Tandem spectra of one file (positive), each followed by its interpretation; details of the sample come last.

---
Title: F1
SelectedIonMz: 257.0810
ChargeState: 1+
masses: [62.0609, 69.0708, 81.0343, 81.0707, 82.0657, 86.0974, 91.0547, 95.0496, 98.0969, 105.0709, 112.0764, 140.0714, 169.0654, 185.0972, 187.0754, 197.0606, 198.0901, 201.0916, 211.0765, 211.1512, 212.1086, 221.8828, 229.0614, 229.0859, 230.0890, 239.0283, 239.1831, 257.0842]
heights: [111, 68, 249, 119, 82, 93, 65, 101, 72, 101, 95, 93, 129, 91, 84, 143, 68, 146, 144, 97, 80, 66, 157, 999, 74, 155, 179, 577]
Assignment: Precursor loses CH2O2 to 211.0765, C2H4O2 to 197.0606. By mass alone: 140.0714 C7H10NO2+, 112.0764 C6H10NO+, 105.0709 C8H9+, 98.0969 C6H12N+, 95.0496 C6H7O+, 91.0547 C7H7+, 86.0974 C5H12N+, 82.0657 C5H8N+, 81.0707 C6H9+, 81.0343 C5H5O+, 69.0708 C5H9+, 62.0609 C2H8NO+. Formula: undetermined. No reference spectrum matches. tR 10.2 min.

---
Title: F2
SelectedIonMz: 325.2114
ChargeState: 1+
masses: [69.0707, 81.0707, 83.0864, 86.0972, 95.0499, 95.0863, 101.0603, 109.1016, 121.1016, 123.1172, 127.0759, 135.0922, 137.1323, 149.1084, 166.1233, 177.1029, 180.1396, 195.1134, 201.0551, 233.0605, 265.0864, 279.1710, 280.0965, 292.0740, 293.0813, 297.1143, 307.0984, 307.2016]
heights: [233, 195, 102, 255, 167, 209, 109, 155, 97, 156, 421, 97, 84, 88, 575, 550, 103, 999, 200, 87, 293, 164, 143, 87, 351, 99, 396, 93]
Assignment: Precursor loses C2H6O to 279.1710. Tentative formulas, best first: C17H29N2O4+ (score 0.83, explains 75%). If right, neutral C17H28N2O4, [M+H]+. Under C17H29N2O4+: fragments: 279.1710 C15H23N2O3+, 195.1134 C10H15N2O2+, 180.1396 C11H18NO+, 177.1029 C10H13N2O+, 166.1233 C10H16NO+, 149.1084 C9H13N2+, 137.1323 C10H17+, 135.0922 C8H11N2+, 127.0759 C7H11O2+, 123.1172 C9H15+, 121.1016 C9H13+, 109.1016 C8H13+, 101.0603 C5H9O2+, 95.0863 C7H11+, 95.0499 C6H7O+, 86.0972 C5H12N+, 83.0864 C6H11+, 81.0707 C6H9+, 69.0707 C5H9+. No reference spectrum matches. tR 10.1 min.

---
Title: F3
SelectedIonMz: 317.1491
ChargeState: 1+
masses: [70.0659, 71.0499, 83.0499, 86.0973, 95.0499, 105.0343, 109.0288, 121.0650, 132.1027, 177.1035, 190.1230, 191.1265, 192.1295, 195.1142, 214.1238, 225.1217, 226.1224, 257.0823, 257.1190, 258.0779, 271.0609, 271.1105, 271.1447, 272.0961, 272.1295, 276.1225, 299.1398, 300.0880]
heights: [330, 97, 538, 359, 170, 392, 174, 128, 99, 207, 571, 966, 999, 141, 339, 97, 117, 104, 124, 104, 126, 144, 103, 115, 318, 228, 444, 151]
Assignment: Precursor loses H2O to 299.1398, CH3NO to 272.1295, CH2O2 to 271.1447, C3H9N to 258.0779. By mass alone: 132.1027 C6H14NO2+, 121.0650 C8H9O+, 109.0288 C6H5O2+, 95.0499 C6H7O+, 86.0973 C5H12N+, 83.0499 C5H7O+, 71.0499 C4H7O+, 70.0659 C4H8N+. Formula: undetermined. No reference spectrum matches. tR 10.1 min.

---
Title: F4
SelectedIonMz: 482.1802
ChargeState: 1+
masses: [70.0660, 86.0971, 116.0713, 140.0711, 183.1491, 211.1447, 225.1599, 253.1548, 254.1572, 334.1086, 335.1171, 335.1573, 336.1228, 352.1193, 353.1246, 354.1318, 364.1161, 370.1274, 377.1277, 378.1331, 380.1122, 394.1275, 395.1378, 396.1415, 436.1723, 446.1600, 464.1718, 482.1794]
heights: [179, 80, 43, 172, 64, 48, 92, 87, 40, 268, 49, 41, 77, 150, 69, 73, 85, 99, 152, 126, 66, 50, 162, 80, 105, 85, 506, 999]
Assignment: Precursor loses H2O to 464.1718. By mass alone: 140.0711 C7H10NO2+, 116.0713 C5H10NO2+, 86.0971 C5H12N+, 70.0660 C4H8N+. Formula: undetermined. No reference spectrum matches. tR 10.1 min.

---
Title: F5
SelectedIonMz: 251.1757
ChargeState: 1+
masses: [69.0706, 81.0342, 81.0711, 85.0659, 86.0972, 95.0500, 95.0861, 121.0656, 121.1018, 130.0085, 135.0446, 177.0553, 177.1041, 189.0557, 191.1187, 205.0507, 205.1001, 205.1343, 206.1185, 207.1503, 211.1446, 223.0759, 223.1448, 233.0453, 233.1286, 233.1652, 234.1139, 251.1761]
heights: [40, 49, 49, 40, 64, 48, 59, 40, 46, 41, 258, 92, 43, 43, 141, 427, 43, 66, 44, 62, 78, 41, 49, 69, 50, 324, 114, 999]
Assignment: Precursor loses H2O to 233.1652, C2H4 to 223.1448, C2H7N to 206.1185, C2H6O to 205.1343. By mass alone: 121.1018 C9H13+, 121.0656 C8H9O+, 95.0861 C7H11+, 95.0500 C6H7O+, 86.0972 C5H12N+, 81.0342 C5H5O+, 69.0706 C5H9+. Formula: undetermined. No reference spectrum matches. tR 10.1 min.

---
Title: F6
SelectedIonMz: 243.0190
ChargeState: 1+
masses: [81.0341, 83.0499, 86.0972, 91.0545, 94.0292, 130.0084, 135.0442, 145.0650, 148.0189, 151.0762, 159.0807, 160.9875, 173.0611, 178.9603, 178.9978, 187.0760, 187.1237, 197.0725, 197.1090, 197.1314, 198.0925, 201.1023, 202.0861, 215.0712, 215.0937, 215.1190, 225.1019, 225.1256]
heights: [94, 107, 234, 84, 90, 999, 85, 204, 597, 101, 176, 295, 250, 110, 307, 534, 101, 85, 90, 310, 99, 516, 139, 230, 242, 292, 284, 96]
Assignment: By mass alone: 94.0292 C5H4NO+, 83.0499 C5H7O+, 81.0341 C5H5O+. Formula: undetermined. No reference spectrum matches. tR 10.1 min.

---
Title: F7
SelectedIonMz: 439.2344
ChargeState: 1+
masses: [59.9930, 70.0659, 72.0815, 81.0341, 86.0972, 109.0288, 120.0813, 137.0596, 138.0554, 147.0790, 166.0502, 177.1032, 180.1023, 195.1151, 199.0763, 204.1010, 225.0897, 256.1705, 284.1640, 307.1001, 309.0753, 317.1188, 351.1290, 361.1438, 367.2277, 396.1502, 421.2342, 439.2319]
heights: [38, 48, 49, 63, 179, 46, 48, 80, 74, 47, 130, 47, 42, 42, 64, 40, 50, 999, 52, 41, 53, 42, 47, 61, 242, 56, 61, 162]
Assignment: By mass alone: 138.0554 C7H8NO2+, 86.0972 C5H12N+, 81.0341 C5H5O+. Formula: undetermined. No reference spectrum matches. tR 10.2 min.

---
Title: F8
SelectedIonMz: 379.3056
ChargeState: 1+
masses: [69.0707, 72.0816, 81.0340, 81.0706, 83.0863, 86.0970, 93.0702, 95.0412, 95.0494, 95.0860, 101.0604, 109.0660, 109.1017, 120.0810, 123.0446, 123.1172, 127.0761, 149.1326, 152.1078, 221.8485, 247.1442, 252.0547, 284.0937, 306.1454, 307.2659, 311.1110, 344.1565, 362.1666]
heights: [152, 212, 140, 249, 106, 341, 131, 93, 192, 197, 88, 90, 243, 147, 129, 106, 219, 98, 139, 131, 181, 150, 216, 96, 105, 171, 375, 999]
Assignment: By mass alone: 152.1078 C9H14NO+, 149.1326 C11H17+, 127.0761 C7H11O2+, 123.1172 C9H15+, 123.0446 C7H7O2+, 120.0810 C8H10N+, 109.1017 C8H13+, 101.0604 C5H9O2+, 95.0860 C7H11+, 95.0494 C6H7O+, 93.0702 C7H9+, 86.0970 C5H12N+, 83.0863 C6H11+, 81.0706 C6H9+, 81.0340 C5H5O+, 72.0816 C4H10N+, 69.0707 C5H9+. Formula: undetermined. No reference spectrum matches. tR 10.1 min.

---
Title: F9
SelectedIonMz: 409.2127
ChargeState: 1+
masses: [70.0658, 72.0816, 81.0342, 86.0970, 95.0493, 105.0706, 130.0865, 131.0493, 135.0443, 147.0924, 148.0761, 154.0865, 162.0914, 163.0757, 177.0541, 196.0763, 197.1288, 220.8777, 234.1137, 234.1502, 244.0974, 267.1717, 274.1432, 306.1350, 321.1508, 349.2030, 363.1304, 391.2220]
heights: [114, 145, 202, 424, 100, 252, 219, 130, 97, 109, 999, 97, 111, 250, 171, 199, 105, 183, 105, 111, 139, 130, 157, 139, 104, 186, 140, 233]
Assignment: By mass alone: 154.0865 C8H12NO2+, 147.0924 C9H11N2+, 131.0493 C9H7O+, 130.0865 C6H12NO2+, 105.0706 C8H9+, 95.0493 C6H7O+, 86.0970 C5H12N+, 81.0342 C5H5O+, 72.0816 C4H10N+, 70.0658 C4H8N+. Formula: undetermined. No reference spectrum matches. tR 10.1 min.

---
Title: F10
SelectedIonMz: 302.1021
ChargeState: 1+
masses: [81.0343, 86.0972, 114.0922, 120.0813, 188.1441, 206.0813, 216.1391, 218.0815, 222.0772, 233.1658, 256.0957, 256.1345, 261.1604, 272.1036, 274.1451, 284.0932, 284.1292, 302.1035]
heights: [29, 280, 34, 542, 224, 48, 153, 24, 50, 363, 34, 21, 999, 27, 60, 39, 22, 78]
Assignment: Ion formula probably C16H16NO5+. Some main peaks are unassigned, so the spectrum may be mixed. tR 10.2 min.

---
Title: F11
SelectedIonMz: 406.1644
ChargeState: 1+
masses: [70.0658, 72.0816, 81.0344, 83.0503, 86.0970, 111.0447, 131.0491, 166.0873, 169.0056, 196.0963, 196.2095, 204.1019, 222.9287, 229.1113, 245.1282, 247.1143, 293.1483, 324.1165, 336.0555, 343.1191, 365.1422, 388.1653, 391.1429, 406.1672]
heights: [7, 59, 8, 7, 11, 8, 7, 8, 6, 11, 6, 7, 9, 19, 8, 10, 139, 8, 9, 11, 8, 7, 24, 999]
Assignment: By mass alone: 166.0873 C9H12NO2+, 111.0447 C6H7O2+, 86.0970 C5H12N+, 81.0344 C5H5O+, 72.0816 C4H10N+, 70.0658 C4H8N+. Formula: undetermined. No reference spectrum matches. tR 10.1 min.

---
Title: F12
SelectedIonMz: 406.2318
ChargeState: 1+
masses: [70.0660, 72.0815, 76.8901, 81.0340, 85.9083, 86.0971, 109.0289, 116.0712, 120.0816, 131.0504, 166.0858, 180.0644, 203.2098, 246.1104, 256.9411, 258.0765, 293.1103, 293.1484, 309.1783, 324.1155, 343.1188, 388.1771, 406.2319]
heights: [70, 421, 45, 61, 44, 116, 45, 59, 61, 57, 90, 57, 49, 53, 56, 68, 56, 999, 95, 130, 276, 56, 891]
annotation: ["C4H8N+", "C4H10N+", null, "C5H5O+", null, "C5H12N+", "C6H5O2+", "C5H10NO2+", "C8H10N+", "C9H7O+", null, "C7H11NNaO3+", null, null, null, null, null, "C13H22N2NaO4+", null, null, null, null, "C19H33N3NaO5+ (precursor)"]
Assignment: C19H33N3NaO5+; most likely C19H33N3O5 as [M+Na]+. No structure assigned. Another ion of the same compound would help confirm this. tR 10.1 min.

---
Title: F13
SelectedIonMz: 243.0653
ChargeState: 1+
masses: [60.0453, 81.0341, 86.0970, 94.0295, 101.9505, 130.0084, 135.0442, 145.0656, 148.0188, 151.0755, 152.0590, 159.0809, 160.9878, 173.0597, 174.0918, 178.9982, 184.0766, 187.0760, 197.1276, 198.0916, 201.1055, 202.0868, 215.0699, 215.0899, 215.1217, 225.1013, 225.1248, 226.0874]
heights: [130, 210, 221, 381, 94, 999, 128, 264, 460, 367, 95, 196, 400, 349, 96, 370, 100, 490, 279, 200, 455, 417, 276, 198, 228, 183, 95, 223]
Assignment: By mass alone: 94.0295 C5H4NO+, 86.0970 C5H12N+, 81.0341 C5H5O+, 60.0453 C2H6NO+. Formula: undetermined. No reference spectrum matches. tR 10.1 min.

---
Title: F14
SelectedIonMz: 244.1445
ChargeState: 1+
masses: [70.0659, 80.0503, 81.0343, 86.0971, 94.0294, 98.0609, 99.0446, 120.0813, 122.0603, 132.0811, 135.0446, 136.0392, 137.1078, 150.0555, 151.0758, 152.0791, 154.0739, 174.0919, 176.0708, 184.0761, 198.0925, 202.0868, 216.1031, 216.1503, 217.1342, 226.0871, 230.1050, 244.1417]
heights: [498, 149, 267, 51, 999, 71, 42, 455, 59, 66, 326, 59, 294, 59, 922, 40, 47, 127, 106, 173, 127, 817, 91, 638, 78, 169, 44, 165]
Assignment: Precursor loses CO to 216.1503. By mass alone: 137.1078 C8H13N2+, 132.0811 C9H10N+, 122.0603 C7H8NO+, 120.0813 C8H10N+, 98.0609 C5H8NO+, 94.0294 C5H4NO+, 86.0971 C5H12N+, 81.0343 C5H5O+, 80.0503 C5H6N+, 70.0659 C4H8N+. Formula: undetermined. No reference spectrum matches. tR 10.2 min.

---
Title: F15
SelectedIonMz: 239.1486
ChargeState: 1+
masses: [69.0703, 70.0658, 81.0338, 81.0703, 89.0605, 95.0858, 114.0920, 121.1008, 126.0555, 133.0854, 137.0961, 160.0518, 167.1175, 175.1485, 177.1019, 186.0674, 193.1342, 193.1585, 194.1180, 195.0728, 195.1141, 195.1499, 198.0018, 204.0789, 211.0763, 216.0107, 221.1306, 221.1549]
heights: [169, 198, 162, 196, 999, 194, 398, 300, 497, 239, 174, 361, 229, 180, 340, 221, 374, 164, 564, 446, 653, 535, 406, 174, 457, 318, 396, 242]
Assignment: By mass alone: 114.0920 C6H12NO+, 95.0858 C7H11+, 89.0605 C4H9O2+, 81.0703 C6H9+, 81.0338 C5H5O+, 70.0658 C4H8N+, 69.0703 C5H9+. Formula: undetermined. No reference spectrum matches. tR 10.1 min.

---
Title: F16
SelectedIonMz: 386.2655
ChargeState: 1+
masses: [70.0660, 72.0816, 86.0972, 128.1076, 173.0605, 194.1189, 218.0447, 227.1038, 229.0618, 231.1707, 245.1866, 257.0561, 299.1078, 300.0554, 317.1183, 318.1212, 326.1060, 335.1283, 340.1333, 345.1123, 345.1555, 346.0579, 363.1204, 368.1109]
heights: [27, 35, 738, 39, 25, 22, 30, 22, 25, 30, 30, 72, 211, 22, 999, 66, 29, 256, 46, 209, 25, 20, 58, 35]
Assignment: C19H36N3O5+; most likely C19H35N3O5 as [M+H]+. No structure assigned. Some main peaks are unassigned, so the spectrum may be mixed. tR 10.2 min.

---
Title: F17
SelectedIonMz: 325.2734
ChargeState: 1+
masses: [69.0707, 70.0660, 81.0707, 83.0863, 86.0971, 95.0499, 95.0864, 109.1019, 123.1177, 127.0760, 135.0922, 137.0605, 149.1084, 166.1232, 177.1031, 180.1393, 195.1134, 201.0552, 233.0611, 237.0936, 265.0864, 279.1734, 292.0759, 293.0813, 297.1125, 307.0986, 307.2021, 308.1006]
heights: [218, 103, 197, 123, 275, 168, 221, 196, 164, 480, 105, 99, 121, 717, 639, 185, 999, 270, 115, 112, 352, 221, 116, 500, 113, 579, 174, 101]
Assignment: By mass alone: 127.0760 C7H11O2+, 123.1177 C9H15+, 109.1019 C8H13+, 95.0864 C7H11+, 95.0499 C6H7O+, 86.0971 C5H12N+, 83.0863 C6H11+, 81.0707 C6H9+, 70.0660 C4H8N+, 69.0707 C5H9+. Formula: undetermined. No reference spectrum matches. tR 10.1 min.

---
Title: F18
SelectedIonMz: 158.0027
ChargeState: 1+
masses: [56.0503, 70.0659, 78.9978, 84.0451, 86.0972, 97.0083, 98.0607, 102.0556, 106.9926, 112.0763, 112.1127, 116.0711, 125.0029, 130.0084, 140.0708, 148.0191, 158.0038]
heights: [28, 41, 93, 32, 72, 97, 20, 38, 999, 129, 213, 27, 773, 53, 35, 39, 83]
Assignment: Formula: undetermined. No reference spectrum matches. tR 10.1 min.

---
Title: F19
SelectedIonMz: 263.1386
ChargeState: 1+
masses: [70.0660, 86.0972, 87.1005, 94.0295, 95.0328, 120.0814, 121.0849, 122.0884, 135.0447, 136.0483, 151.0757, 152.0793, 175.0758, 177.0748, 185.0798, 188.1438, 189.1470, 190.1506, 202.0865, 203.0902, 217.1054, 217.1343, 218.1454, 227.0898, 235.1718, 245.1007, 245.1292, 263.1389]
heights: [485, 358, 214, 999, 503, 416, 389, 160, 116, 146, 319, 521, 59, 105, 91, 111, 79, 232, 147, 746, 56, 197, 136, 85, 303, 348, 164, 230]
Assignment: Ion formula probably C14H19N2O3+. tR 10.2 min.

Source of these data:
Source given for the study: cereal vinegar sediment (food)
Mass spectrometer: Q Exactive HF-X
Preparation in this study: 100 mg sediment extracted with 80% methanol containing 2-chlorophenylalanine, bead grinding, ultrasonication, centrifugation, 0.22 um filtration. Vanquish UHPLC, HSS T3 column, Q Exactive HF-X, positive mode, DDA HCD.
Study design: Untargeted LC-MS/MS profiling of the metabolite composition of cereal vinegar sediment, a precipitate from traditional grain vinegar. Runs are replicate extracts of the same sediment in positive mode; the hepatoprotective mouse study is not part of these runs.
Extract: 80% methanol
Material: cereal vinegar sediment
Method: positive mode, HSS T3, Q Exactive HF-X
Study: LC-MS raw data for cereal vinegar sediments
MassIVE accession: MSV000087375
